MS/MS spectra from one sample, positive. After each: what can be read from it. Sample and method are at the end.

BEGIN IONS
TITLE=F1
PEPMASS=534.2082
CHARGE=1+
89.060 5 C4H9O2+
133.086 3
149.024 5 C8H5O3+
193.050 10 C10H9O4+
219.077 36 C11H11N2O3+
237.076 4
255.086 9 C12H15O6+
281.102 100 C14H17O6+
343.139 7 C16H23O8+
455.145 4 C23H23N2O8+ loss of C2H9NO2
517.184 5 C25H29N2O10+ loss of NH3
END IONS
Best ion formula, uncertain: C25H32N3O10+. Elutes at 485 s.

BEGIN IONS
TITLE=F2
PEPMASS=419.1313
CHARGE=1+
80.948 4
81.070 5 C6H9+
84.051 3
89.059 6 C4H9O2+
99.044 13 C5H7O2+
140.107 6
193.049 4
237.076 37 C12H13O5+
288.031 3
295.168 4
321.297 3
323.128 3
351.014 3
419.129 100 C19H24NaO9+ precursor
END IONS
Best ion formula, uncertain: C19H24NaO9+. Another ion of the same compound would help confirm this. Elutes at 487 s.

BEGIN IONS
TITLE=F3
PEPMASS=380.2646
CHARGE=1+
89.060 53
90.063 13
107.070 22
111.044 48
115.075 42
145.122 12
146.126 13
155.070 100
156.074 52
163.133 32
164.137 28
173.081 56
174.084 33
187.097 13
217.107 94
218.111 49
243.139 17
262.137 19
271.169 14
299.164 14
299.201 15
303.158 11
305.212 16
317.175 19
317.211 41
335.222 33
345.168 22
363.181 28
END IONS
The ion is C18H38NO7+. A better scan would help confirm this. Some main peaks are unassigned, so the spectrum may be mixed. Elutes at 473 s.

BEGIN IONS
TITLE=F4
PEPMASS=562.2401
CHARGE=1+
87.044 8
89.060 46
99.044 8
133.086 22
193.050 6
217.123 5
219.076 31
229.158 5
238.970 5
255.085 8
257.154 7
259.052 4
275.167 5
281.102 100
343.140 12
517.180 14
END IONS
Losses from the precursor: C2H7N to 517.180. Fragments with one fitting formula: 133.086 C6H13O3+, 89.060 C4H9O2+, 87.044 C4H7O2+. Formula candidates: C27H36N3O10+ 0.09. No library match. Elutes at 485 s.

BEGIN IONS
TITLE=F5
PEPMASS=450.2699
83.086 10 C6H11+
85.065 7 C5H9O+
85.953 7
97.101 27 C7H13+
99.044 9 C5H7O2+
107.085 9 C8H11+
111.044 9 C6H7O2+
111.080 10 C7H11O+
119.086 8 C9H11+
125.096 43 C8H13O+
133.101 9 C10H13+
155.071 42 C8H11O3+
167.106 10 C10H15O2+
171.102 17 C9H15O3+
171.118 10 C13H15+
189.112 40 C9H17O4+
217.106 11 C10H17O5+
227.108 10 C15H15O2+
227.128 100 C12H19O4+
245.139 45 C12H21O5+
267.246 8
348.835 8
373.200 10
397.222 27 C21H33O7+ loss of 2 H2O + NH3
415.234 66 C21H35O8+ loss of H2O + NH3
433.208 29
END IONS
Best ion formula, uncertain: C21H40NO9+. Elutes at 486 s.

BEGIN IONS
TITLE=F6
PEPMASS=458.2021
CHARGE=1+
83.049 4
111.044 12 C6H7O2+
115.075 7 C6H11O2+
129.055 5 C6H9O3+
143.070 5 C7H11O3+
149.023 8 C8H5O3+
155.070 28 C8H11O3+
161.081 4
163.039 4
187.097 48 C9H15O4+
193.050 29 C10H9O4+
207.065 7 C11H11O4+
237.076 100 C12H13O5+
281.102 34 C14H17O6+
409.150 28 C20H25O9+ loss of CH7NO
423.165 9 C21H27O9+ loss of H2O + NH3
END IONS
C21H32NO10+; most likely C21H28O10 as [M+NH4]+. No structure assigned. Elutes at 484 s.

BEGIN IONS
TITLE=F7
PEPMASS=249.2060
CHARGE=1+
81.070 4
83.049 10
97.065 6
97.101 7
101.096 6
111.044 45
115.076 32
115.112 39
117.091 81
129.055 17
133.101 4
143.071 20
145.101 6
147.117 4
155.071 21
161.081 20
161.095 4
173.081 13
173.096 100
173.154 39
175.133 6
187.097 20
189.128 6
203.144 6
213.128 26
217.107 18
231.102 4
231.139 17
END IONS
C13H29O4+; most likely C13H28O4 as [M+H]+. No structure assigned. Elutes at 481 s.

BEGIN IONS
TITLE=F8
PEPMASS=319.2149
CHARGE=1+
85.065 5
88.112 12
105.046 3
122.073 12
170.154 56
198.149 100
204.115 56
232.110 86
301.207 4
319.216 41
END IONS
Fragments with one fitting formula: 88.112 C5H14N+. Formula candidates: C16H32ClN2O2+ 0.09. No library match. Elutes at 491 s.

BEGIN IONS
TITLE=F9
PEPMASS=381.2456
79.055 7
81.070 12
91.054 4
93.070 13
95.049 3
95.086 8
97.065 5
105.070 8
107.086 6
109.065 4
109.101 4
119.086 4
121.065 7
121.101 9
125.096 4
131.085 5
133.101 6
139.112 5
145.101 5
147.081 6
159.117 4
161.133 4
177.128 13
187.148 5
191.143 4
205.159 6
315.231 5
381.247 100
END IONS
Fragments with one fitting formula: 161.133 C12H17+, 159.117 C12H15+, 145.101 C11H13+, 139.112 C9H15O+, 133.101 C10H13+, 131.085 C10H11+, 121.101 C9H13+, 119.086 C9H11+, 109.101 C8H13+, 109.065 C7H9O+, 107.086 C8H11+, 105.070 C8H9+, 97.065 C6H9O+, 95.086 C7H11+, 95.049 C6H7O+, 93.070 C7H9+, 91.054 C7H7+, 81.070 C6H9+, 79.055 C6H7+. Formula candidates: C22H37O3S+ 0.43. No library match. Elutes at 479 s.

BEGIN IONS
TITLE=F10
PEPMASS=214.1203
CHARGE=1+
81.070 4 C6H9+
88.076 5 C4H10NO+
91.072 3
95.086 5 C7H11+
98.096 4 C6H12N+
100.112 20 C6H14N+
119.085 5 C9H11+ loss of C3H6NNaO
121.101 5 C9H13+ loss of C3H4NNaO
151.077 3
161.133 10 C12H17+ loss of NNaO
169.170 9
186.091 6
214.120 100 C12H17NNaO+ precursor
END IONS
Best ion formula, uncertain: C12H17NNaO+. A better scan would help confirm this. Elutes at 483 s.

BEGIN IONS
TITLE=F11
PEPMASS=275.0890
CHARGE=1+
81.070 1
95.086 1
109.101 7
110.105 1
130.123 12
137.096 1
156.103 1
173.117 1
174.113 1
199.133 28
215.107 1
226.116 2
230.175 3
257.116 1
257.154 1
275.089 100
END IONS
The ion is C13H16NaO5+. Another ion of the same compound would help confirm this. Elutes at 481 s.

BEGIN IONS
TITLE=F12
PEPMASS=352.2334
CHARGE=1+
83.049 4
101.060 3
101.096 4
111.044 22 C6H7O2+
129.055 7 C6H9O3+
155.070 79 C8H11O3+
173.081 46 C8H13O4+
199.097 6
211.133 6
217.107 100
229.143 5
261.134 12
273.168 4
END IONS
C16H34NO7+; most likely C16H30O7 as [M+NH4]+. No structure assigned. Likely class: Fatty Acyls. Elutes at 473 s.

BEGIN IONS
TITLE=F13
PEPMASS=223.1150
105.070 4 C8H9+
107.086 8 C8H11+
109.101 42 C8H13+
119.086 5 C9H11+
121.065 3
121.101 7 C9H13+
123.081 4
125.096 6 C8H13O+ loss of C5H6S
127.111 3
135.117 5 C10H15+ loss of C3H4OS
145.101 6 C11H13+ loss of C2H6OS
148.034 3
149.024 7
149.060 5
151.058 16 C9H11S+ loss of C4H8O
157.101 7 C12H13+ loss of CH6OS
162.050 6
163.058 100 C10H11S+ loss of C3H8O
163.112 10 C11H15O+ loss of C2H4S
167.070 6
171.117 3
172.125 48 C13H16+•
176.066 11 C11H12S+•
177.073 67 C11H13S+ loss of C2H6O
205.105 21 C13H17S+ loss of H2O
205.123 5
205.159 4
223.115 70 C13H19OS+ precursor
END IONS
C13H19OS+; most likely C13H18OS as [M+H]+. No structure assigned. Likely class: Thiophenols. Elutes at 482 s.

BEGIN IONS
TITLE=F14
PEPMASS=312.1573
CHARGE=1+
89.059 5
107.086 6 C8H11+
109.065 4 C7H9O+
109.101 5 C8H13+
119.086 4 C9H11+
123.081 8 C8H11O+
125.096 6 C8H13O+
133.102 6 C10H13+
135.081 7 C9H11O+
135.092 4
137.097 4 C9H13O+
149.060 6 C9H9O2+
153.091 4 C9H13O2+
191.105 5 C10H16NaO2+
199.146 5
207.138 7 C13H19O2+
217.123 4 C14H17O2+ loss of C3H6NNaO
231.138 6 C15H19O2+ loss of C2H4NNaO
235.133 5 C14H19O3+ loss of C3H4NNa
249.148 6 C15H21O3+ loss of C2H2NNa
256.223 4
259.170 4 C17H23O2+ loss of NNaO
267.160 5 C16H22NNaO+•
277.146 9
277.181 14
295.155 10 C17H22NNaO2+•
295.190 9
312.158 100 C17H23NNaO3+ precursor
END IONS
Best ion formula, uncertain: C17H23NNaO3+. Elutes at 473 s.

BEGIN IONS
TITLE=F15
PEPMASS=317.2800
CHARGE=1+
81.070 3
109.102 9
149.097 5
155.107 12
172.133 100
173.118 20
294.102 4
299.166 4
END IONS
Formula candidates: C17H37N2O3+ 0.81. If right, neutral C17H36N2O3, [M+H]+. Assuming C17H37N2O3+: main product ions: 173.118 C9H17O3+, 172.133 C9H18NO2+, 155.107 C9H15O2+, 149.097 C10H13O+, 109.102 C8H13+. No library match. Elutes at 488 s.

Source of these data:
Source given for the study: environmental samples
Acquired on: Q Exactive
Sample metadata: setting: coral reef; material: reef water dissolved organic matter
Dataset: Moorea2021 Diel PearlJam Recharge
